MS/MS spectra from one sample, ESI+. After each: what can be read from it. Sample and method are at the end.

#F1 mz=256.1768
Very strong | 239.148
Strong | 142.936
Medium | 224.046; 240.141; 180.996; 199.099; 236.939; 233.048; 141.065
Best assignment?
Precursor loses NH3 to 239.148. Ranked ion formulas (unconfirmed): C14H26NOS+ (score 0.34, explains 33%). Elutes at 104 s.

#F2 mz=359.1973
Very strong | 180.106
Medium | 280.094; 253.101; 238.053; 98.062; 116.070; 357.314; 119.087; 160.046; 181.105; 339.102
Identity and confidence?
Small ions: 116.070 C5H10NO2+, 98.062 C5H8NO+. Elutes at 122 s.

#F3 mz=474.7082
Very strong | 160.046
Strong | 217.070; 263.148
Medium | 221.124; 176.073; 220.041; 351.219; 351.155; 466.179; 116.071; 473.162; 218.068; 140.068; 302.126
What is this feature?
Small ions: 116.071 C5H10NO2+. Elutes at 129 s.

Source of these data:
Organism or sample type: Homo sapiens
Acquired on: maXis
Study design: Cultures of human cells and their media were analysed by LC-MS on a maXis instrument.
Preparation in this study: Extraction followed a lab SOP for saliva extraction; LC-MS/MS on a maXis instrument.
This injection: method: maXis; material: cell culture
Data set: Human cell cultures
